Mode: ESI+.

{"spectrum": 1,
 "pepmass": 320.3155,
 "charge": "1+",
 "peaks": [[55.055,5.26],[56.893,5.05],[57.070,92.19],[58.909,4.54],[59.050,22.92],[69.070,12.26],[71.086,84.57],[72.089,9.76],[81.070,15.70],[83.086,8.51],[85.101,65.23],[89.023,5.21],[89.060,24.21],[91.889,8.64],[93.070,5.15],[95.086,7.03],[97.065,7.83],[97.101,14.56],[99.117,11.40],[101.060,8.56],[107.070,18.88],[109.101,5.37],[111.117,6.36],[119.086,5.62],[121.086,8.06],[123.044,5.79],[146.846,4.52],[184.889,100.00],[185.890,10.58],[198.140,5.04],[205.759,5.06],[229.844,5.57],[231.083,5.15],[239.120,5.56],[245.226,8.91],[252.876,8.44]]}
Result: Ion C18H42NO3+, likely [M+NH4]+ of C18H38O3; structure open. Class: Organooxygen compounds. Observed at 408 s.
Peak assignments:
  55.055 C4H7+
  57.070 C4H9+
  59.050 C3H7O+
  69.070 C5H9+
  71.086 C5H11+
  81.070 C6H9+
  83.086 C6H11+
  85.101 C6H13+
  93.070 C7H9+
  95.086 C7H11+
  97.065 C6H9O+
  97.101 C7H13+
  99.117 C7H15+
  101.060 C5H9O2+
  107.070 C4H11O3+
  109.101 C8H13+
  111.117 C8H15+
  121.086 C5H13O3+
Possible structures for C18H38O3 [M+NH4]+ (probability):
  1-(1-dodecoxypropan-2-yloxy)propan-2-ol, CCCCCCCCCCCCOCC(C)OCC(C)O (23%)
  none of these (77%)

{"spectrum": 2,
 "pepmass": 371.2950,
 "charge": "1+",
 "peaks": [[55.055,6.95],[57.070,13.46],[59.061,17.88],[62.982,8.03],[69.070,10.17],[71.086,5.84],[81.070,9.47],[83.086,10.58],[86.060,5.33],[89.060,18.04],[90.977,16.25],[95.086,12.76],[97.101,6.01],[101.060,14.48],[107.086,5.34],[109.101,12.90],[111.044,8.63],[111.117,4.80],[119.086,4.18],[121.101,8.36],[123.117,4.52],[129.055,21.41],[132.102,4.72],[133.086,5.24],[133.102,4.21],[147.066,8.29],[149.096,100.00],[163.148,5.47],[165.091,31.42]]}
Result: Best ion formula, uncertain: C25H39O2+. Observed at 409 s.
Peak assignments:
  55.055 C4H7+
  57.070 C4H9+
  69.070 C5H9+
  71.086 C5H11+
  81.070 C6H9+
  83.086 C6H11+
  95.086 C7H11+
  97.101 C7H13+
  101.060 C5H9O2+
  107.086 C8H11+
  109.101 C8H13+
  111.044 C6H7O2+
  111.117 C8H15+
  119.086 C9H11+
  121.101 C9H13+
  123.117 C9H15+
  133.102 C10H13+
  149.096 C10H13O+
  163.148 C12H19+
  165.091 C10H13O2+

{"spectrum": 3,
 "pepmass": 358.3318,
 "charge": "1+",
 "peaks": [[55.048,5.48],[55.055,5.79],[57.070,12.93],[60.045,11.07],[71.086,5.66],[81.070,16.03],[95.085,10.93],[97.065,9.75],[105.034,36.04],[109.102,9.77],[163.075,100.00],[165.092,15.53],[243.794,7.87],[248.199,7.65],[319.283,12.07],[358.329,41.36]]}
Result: Best ion formula, uncertain: C21H44NO3+. Observed at 410 s.

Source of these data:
Source: Homo sapiens
MS platform: Q Exactive
Study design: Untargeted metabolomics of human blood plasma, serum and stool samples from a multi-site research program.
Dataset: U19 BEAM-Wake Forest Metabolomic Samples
Keywords: Serum, Plasma, Fecal
Accession: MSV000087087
